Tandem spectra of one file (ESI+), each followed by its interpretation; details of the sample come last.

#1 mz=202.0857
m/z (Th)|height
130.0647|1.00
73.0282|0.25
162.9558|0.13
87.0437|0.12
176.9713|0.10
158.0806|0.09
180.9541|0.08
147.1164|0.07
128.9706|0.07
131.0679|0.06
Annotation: Low-mass fragments fit 130.0647 C9H8N+. Commonly read as 130.0647 (indole methylene), though other structures fit. Formula candidates: C12H12NO2+ (45% of fragment height). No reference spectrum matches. RT 13.9 min.

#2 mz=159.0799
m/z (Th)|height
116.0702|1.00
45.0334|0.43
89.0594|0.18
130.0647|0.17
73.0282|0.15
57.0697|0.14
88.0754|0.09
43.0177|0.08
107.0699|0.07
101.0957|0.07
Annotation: Low-mass fragments fit 130.0647 C9H8N+. Commonly read as 130.0647 (indole methylene), though other structures fit. Formula: undetermined. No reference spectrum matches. RT 13.9 min.

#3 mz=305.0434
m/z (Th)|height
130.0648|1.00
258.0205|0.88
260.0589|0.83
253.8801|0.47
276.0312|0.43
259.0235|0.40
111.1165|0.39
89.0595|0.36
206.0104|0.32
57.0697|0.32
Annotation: Low-mass fragments fit 130.0648 C9H8N+, 89.0595 C4H9O2+, 57.0697 C4H9+. Commonly read as 130.0648 (indole methylene), 89.0595 (polyethylene glycol unit), though other structures fit. Formula: undetermined. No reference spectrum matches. RT 13.9 min.

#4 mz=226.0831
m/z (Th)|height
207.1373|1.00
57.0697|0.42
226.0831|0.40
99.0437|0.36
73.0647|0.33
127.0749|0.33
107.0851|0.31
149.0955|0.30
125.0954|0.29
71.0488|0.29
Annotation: Likely formula C12H13NO2 ([M+Na]+, ion C12H13NNaO2+). This ion alone may not settle the call. (p = 0.92). RT 14.0 min.
Peaks: m/z 57.0697 C4H9+; m/z 71.0488 C4H7O+; m/z 73.0647 C4H9O+; m/z 99.0437 C5H7O2+; m/z 107.0851 C8H11+; m/z 127.0749 C7H11O2+ loss of C5H2NNa; m/z 149.0955 C10H13O+ loss of C2NNaO; m/z 226.0831 precursor

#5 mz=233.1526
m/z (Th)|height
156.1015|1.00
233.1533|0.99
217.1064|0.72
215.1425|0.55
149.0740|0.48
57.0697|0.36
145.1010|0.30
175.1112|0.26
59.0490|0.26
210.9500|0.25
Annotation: The ion is C15H21O2+. (p = 0.97). RT 14.0 min.
Peaks: m/z 57.0697 C4H9+; m/z 59.0490 C3H7O+; m/z 145.1010 C11H13+ loss of C4H8O2; m/z 175.1112 C12H15O+ loss of C3H6O; m/z 215.1425 C15H19O+ loss of H2O; m/z 233.1533 precursor

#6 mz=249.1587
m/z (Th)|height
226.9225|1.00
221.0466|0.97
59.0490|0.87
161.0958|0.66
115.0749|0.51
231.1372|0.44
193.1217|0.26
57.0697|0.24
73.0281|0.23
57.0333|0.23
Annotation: Low-mass fragments fit 115.0749 C6H11O2+, 73.0281 C3H5O2+, 59.0490 C3H7O+, 57.0697 C4H9+, 57.0333 C3H5O+. Formula: undetermined. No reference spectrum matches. RT 14.0 min.

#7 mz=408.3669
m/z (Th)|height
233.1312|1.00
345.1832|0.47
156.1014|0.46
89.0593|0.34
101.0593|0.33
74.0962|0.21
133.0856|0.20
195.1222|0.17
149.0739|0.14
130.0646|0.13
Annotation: Ion formula probably C22H50NO5+. (p = 0.71). RT 14.0 min.
Peaks: m/z 101.0593 C5H9O2+; m/z 156.1014 C8H14NO2+; m/z 195.1222 C8H19O5+

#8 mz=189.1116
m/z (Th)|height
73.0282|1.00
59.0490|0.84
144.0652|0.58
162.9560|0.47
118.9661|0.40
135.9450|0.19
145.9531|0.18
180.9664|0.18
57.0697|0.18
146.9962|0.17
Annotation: Likely formula C9H16O4 ([M+H]+, ion C9H17O4+). Much of the strong signal is not assigned to this ion. RT 14.1 min.

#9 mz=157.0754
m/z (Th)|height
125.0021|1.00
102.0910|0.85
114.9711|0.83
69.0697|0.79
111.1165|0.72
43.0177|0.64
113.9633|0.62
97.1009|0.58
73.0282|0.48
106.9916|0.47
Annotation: Formula: undetermined. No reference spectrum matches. RT 14.1 min.

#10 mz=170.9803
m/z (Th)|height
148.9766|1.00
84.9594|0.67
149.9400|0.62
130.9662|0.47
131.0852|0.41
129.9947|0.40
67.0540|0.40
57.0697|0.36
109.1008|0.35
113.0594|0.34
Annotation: Formula: undetermined. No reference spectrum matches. RT 14.3 min.

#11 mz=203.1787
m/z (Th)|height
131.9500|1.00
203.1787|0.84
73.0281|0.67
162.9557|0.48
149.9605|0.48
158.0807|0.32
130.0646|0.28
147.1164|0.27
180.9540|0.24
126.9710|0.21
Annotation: The ion is C15H23+. Much of the strong signal is not assigned to this ion. RT 14.4 min.

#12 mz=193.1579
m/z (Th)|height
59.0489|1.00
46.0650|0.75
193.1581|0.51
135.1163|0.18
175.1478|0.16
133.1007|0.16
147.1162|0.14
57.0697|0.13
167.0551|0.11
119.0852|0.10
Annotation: Likely formula C13H20O ([M+H]+, ion C13H21O+). (p = 0.80). RT 14.4 min.
Peaks: m/z 57.0697 C4H9+; m/z 59.0489 C3H7O+; m/z 119.0852 C9H11+ loss of C4H10O; m/z 133.1007 C10H13+ loss of C3H8O; m/z 135.1163 C10H15+ loss of C3H6O; m/z 147.1162 C11H15+ loss of C2H6O; m/z 175.1478 C13H19+ loss of H2O; m/z 193.1581 precursor

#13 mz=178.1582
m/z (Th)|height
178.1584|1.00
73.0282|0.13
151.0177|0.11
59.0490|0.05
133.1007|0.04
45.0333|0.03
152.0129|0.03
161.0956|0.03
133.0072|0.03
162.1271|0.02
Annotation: Likely formula C12H19N ([M+H]+, ion C12H20N+). RT 14.4 min.

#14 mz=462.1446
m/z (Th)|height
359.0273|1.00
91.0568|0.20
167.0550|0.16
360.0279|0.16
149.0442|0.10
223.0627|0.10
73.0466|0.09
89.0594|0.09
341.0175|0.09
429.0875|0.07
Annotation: Likely siloxane background ion. (p = 0.95). RT 14.5 min.

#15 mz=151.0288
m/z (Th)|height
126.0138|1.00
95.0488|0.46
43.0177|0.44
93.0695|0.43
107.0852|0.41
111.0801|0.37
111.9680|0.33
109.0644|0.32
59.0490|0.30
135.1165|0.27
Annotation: Formula: undetermined. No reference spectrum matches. RT 14.6 min.

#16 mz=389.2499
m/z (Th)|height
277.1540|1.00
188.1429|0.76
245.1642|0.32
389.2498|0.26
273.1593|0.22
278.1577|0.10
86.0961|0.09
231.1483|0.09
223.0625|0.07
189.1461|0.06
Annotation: Low-mass fragments fit 86.0961 C5H12N+. Formula: undetermined. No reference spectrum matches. RT 14.6 min.

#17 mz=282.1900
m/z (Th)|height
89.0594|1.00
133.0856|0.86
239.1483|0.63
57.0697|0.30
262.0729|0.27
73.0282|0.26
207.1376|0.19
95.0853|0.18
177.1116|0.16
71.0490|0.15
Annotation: Ion formula probably C12H28NO6+. (p = 0.85). RT 14.7 min.
Peaks: m/z 57.0697 C4H9+; m/z 71.0490 C4H7O+; m/z 73.0282 C3H5O2+; m/z 89.0594 C4H9O2+; m/z 95.0853 C7H11+; m/z 133.0856 C6H13O3+; m/z 177.1116 C8H17O4+; m/z 239.1483 C10H23O6+ loss of C2H5N

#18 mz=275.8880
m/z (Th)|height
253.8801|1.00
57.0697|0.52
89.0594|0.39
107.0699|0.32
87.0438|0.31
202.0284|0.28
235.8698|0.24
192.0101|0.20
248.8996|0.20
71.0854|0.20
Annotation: Low-mass fragments fit 71.0854 C5H11+, 57.0697 C4H9+. Formula: undetermined. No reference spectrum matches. RT 14.7 min.

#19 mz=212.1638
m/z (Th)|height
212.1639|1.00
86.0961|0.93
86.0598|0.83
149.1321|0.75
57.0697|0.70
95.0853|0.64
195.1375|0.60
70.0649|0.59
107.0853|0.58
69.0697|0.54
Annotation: Neutral losses: NH3 to 195.1375. Low-mass fragments fit 149.1321 C11H17+, 107.0853 C8H11+, 95.0853 C7H11+, 86.0961 C5H12N+, 86.0598 C4H8NO+, 70.0649 C4H8N+, 69.0697 C5H9+, 57.0697 C4H9+. Commonly read as 70.0649 (proline immonium), though other structures fit. Formula: undetermined. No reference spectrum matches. RT 14.8 min.

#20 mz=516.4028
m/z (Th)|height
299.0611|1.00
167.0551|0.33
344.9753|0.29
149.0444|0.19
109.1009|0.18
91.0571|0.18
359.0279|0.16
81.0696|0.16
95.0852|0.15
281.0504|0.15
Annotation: Low-mass fragments fit 109.1009 C8H13+, 95.0852 C7H11+, 81.0696 C6H9+. Formula: undetermined. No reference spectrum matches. RT 14.8 min.

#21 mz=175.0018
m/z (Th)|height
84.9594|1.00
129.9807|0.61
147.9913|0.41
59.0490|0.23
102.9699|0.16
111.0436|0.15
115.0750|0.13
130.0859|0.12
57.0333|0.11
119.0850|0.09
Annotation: Reads as calcium adduct ion (CaC3H7N2O4+). (p = 0.57). RT 14.8 min.

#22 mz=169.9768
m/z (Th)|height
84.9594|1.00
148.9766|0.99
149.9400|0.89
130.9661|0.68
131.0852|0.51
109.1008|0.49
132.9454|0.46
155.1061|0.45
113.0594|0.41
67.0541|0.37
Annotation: Formula: undetermined. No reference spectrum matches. RT 14.8 min.

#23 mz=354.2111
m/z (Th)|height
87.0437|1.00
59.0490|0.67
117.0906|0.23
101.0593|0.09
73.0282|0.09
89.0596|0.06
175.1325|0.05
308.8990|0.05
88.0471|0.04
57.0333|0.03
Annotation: Ion formula probably C15H32NO8+. (p = 0.65). RT 14.8 min.
Peaks: m/z 59.0490 C3H7O+; m/z 73.0282 C3H5O2+; m/z 87.0437 C4H7O2+; m/z 89.0596 C4H9O2+; m/z 101.0593 C5H9O2+; m/z 117.0906 C6H13O2+; m/z 175.1325 C9H19O3+

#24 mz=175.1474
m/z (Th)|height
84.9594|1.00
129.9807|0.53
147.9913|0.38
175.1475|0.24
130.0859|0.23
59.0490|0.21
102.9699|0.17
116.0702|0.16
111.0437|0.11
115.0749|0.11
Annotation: Ion formula probably C13H19+. Possibly formed in the source. Much of the strong signal is not assigned to this ion. RT 14.8 min.

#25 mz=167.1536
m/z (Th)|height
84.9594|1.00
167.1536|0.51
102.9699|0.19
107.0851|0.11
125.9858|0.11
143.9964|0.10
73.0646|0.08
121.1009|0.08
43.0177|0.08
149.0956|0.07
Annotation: Ion formula probably C10H19N2+. The call may need more than this one scan. Much of the strong signal is not assigned to this ion. RT 14.9 min.

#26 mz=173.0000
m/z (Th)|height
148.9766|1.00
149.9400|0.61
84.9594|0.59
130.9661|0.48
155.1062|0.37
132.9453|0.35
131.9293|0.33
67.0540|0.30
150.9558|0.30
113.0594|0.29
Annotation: Formula: undetermined. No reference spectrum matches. RT 15.0 min.

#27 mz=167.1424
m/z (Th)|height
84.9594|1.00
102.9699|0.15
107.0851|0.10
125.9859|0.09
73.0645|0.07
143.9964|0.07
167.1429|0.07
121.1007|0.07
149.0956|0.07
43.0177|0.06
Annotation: Likely formula C11H18O ([M+H]+, ion C11H19O+). Much of the strong signal is not assigned to this ion. RT 15.0 min.

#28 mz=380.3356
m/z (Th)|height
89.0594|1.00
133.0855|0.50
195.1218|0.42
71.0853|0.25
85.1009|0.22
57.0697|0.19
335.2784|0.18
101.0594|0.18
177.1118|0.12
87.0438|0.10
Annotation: Likely 3,6,9,12-Tetraoxatetracosan-1-ol, CCCCCCCCCCCCOCCOCCOCCOCCO or a close isomer (C20H42O5, [M+NH4]+). (p = 0.78). RT 15.1 min.
Peaks: m/z 57.0697 C4H9+; m/z 71.0853 C5H11+; m/z 85.1009 C6H13+; m/z 87.0438 C4H7O2+; m/z 101.0594 C5H9O2+; m/z 195.1218 C8H19O5+; m/z 335.2784 C18H39O5+ loss of C2H7N
Ranked candidates for C20H42O5 [M+NH4]+: 3,6,9,12-Tetraoxatetracosan-1-ol, CCCCCCCCCCCCOCCOCCOCCOCCO, p=0.78; 2-[2-[2-[2-(5-methylundecoxy)ethoxy]ethoxy]ethoxy]ethanol, CCCCCCC(C)CCCCOCCOCCOCCOCCO, p=0.05; other, p=0.17

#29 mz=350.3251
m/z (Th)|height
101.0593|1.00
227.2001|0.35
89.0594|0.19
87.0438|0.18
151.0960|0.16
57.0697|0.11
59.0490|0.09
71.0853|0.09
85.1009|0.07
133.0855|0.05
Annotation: Likely formula C19H40O4 ([M+NH4]+, ion C19H44NO4+). (p = 0.88). RT 15.1 min.
Peaks: m/z 57.0697 C4H9+; m/z 59.0490 C3H7O+; m/z 71.0853 C5H11+; m/z 85.1009 C6H13+; m/z 87.0438 C4H7O2+; m/z 101.0593 C5H9O2+; m/z 151.0960 C6H15O4+
Ranked candidates for C19H40O4 [M+NH4]+: 2-[2-(2-tridecoxyethoxy)ethoxy]ethanol, CCCCCCCCCCCCCOCCOCCOCCO, p=0.45; 2-[2-[2-(11-methyldodecoxy)ethoxy]ethoxy]ethanol, CC(C)CCCCCCCCCCOCCOCCOCCO, p=0.05; other, p=0.50

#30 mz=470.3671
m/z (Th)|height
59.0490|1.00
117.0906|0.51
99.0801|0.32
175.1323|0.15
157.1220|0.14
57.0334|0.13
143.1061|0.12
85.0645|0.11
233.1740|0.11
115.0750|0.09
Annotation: Ion formula probably C23H52NO8+. (p = 0.51). RT 15.1 min.
Peaks: m/z 57.0334 C3H5O+; m/z 59.0490 C3H7O+; m/z 85.0645 C5H9O+; m/z 99.0801 C6H11O+; m/z 115.0750 C6H11O2+; m/z 117.0906 C6H13O2+; m/z 143.1061 C8H15O2+; m/z 157.1220 C9H17O2+; m/z 175.1323 C9H19O3+; m/z 233.1740 C12H25O4+

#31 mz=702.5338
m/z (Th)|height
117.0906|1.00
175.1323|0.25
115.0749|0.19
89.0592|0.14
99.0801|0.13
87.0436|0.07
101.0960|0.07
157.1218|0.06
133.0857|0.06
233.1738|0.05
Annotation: Likely formula C35H72O12 ([M+NH4]+, ion C35H76NO12+). Class: Organooxygen compounds. (p = 0.81). RT 15.3 min.
Peaks: m/z 87.0436 C4H7O2+; m/z 89.0592 C4H9O2+; m/z 99.0801 C6H11O+; m/z 101.0960 C6H13O+; m/z 115.0749 C6H11O2+; m/z 117.0906 C6H13O2+; m/z 133.0857 C6H13O3+; m/z 157.1218 C9H17O2+; m/z 175.1323 C9H19O3+; m/z 233.1738 C12H25O4+

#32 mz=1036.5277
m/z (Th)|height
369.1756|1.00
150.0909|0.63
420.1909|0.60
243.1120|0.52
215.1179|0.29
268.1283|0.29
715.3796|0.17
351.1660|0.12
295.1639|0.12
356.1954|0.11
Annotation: Low-mass fragments fit 150.0909 C9H12NO+. Formula: undetermined. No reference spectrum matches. RT 15.4 min.

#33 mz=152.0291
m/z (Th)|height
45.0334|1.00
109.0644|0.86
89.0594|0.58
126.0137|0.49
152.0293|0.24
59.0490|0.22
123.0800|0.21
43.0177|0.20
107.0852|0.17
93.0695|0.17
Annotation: Formula: undetermined. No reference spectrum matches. RT 15.5 min.

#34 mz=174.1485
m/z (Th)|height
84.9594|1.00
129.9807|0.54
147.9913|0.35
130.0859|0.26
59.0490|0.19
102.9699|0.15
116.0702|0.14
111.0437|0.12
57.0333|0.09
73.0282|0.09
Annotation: Ion formula probably C9H20NO2+. Much of the strong signal is not assigned to this ion. RT 15.5 min.

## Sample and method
Source: Archangium primigenium
Acquired on: Orbitrap Fusion
Method: Orbitrap Fusion
Project: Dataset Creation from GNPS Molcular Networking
Keywords: Archangium
Accession: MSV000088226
